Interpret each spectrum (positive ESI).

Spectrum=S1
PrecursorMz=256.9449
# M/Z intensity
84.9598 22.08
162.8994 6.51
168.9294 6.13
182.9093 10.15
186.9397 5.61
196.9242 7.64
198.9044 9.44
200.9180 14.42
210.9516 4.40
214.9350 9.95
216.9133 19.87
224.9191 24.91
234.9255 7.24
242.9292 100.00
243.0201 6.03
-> Likely inorganic or metal-containing ion. RT 465 s. Collision energy 32.

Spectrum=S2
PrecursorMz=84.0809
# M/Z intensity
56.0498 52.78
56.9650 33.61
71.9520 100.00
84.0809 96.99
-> Composition C5H10N+; not identified further. The spectrum may be mixed. RT 465 s. Collision energy 32.

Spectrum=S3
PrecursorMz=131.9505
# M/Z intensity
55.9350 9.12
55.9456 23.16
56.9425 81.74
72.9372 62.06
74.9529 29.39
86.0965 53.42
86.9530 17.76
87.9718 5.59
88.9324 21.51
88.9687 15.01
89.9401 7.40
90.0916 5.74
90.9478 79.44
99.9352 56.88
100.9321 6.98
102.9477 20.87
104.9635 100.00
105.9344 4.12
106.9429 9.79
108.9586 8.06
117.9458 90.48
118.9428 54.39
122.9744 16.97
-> Likely inorganic or metal-containing ion. The spectrum may be mixed. RT 466 s. Collision energy 32.

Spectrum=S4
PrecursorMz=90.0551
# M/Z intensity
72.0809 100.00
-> Best ion formula, uncertain: C3H8NO2+. Much of the strong signal is not assigned to this ion. The spectrum may be mixed. RT 466 s. Collision energy 32.

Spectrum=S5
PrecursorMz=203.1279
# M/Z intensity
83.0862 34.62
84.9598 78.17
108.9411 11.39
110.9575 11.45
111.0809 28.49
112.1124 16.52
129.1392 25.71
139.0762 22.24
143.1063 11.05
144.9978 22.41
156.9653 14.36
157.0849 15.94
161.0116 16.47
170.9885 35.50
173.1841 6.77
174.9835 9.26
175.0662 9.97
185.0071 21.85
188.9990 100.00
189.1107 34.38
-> Composition C10H19O4+; not identified further. This scan alone may not settle the call. Much of the strong signal is not assigned to this ion. The spectrum may be mixed. RT 466 s. Collision energy 32.

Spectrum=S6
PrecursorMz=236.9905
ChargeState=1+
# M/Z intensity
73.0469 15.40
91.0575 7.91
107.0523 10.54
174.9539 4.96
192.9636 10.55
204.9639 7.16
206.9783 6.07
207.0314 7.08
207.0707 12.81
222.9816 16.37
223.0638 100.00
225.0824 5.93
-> Likely siloxane background ion. The spectrum may be mixed. RT 466 s. Collision energy 32.

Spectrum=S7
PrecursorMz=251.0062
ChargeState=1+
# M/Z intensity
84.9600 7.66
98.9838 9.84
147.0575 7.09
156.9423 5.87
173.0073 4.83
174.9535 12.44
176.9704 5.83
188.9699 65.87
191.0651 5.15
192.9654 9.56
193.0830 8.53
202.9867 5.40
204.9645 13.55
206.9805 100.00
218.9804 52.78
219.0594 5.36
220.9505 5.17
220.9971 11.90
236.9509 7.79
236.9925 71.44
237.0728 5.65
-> Likely inorganic or metal-containing ion. RT 466 s. Collision energy 32.

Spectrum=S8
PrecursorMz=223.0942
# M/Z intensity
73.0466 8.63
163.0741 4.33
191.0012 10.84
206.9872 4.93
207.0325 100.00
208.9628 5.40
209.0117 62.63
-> Likely siloxane background ion. The spectrum may be mixed. RT 466 s. Collision energy 32.

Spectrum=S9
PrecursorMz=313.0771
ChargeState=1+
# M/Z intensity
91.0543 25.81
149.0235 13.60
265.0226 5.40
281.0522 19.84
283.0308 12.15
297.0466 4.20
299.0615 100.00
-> Neutral losses: CH4O to 281.0522. By mass alone: 91.0543 C7H7+. RT 467 s. Collision energy 32.

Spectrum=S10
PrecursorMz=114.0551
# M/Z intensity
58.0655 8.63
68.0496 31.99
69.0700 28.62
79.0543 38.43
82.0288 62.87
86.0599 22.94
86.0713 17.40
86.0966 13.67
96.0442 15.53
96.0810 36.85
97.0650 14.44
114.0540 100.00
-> Likely formula C5H7NO2 ([M+H]+, ion C5H8NO2+). The spectrum may be mixed. RT 467 s. Collision energy 32.

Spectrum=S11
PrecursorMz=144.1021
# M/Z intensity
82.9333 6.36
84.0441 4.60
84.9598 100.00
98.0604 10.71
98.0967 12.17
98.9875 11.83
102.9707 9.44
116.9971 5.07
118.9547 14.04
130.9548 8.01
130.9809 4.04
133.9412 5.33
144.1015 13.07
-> Composition C7H14NO2+; not identified further. May be an in-source fragment. Much of the strong signal is not assigned to this ion. The spectrum may be mixed. RT 467 s. Collision energy 32.

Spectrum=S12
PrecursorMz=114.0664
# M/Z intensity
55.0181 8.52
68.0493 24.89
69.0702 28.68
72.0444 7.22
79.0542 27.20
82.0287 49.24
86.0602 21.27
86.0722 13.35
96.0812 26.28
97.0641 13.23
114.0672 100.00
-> Best ion formula, uncertain: C4H8N3O+. The spectrum may be mixed. RT 467 s. Collision energy 32.

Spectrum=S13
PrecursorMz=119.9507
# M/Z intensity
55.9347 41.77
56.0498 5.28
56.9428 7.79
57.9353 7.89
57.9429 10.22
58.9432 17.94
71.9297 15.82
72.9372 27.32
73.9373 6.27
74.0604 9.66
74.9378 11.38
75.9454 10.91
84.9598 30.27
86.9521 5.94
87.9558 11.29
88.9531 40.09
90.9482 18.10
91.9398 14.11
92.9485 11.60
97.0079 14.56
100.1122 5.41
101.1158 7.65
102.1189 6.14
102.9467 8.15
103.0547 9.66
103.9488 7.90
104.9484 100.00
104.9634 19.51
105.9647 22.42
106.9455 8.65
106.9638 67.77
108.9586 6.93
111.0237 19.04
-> Likely inorganic or metal-containing ion. The spectrum may be mixed. RT 467 s. Collision energy 32.

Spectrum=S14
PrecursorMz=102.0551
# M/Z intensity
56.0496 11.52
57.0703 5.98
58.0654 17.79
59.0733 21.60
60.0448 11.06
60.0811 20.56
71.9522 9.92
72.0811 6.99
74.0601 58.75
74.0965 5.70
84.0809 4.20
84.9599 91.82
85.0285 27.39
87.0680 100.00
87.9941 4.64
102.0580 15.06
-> Likely formula C4H7NO2 ([M+H]+, ion C4H8NO2+). The spectrum may be mixed. RT 467 s. Collision energy 32.

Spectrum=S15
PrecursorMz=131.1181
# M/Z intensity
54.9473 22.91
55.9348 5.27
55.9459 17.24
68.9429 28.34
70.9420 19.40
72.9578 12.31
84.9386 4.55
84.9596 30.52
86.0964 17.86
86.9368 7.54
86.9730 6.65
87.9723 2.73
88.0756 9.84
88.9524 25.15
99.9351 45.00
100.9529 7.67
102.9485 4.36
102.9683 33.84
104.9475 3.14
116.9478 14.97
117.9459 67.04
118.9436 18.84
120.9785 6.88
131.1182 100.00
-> Likely inorganic or metal-containing ion. The spectrum may be mixed. RT 467 s. Collision energy 32.

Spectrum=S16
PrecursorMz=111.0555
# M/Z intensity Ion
55.0185 3.11 C3H3O+
55.0548 10.74 C4H7+
65.0392 2.74
68.0502 7.91 C4H6N+
69.0703 3.83
78.9946 15.10
82.0529 7.93
83.0498 6.45
83.0607 28.05 C4H7N2+
83.0857 3.78
91.0556 3.50
93.0704 10.21
94.0293 3.20 C5H4NO+
111.0561 100.00 precursor
-> Likely formula C5H6N2O ([M+H]+, ion C5H7N2O+). The spectrum may be mixed. RT 467 s. Collision energy 32.
Structure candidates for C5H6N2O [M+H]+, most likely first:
0.44 Imidazole-4-acetaldehyde, O=CCc1c[nH]cn1
0.56 something else

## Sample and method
Species: Homo sapiens
MS platform: Thermo Q Exactive HF-X Orbitrap
Study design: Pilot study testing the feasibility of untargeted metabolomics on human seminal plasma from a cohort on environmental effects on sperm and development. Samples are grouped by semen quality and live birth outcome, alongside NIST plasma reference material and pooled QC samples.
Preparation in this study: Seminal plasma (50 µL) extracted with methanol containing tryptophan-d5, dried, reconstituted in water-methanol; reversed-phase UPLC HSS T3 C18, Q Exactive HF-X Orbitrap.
Material: NIST SRM 1950 blood plasma
Run type: standard
This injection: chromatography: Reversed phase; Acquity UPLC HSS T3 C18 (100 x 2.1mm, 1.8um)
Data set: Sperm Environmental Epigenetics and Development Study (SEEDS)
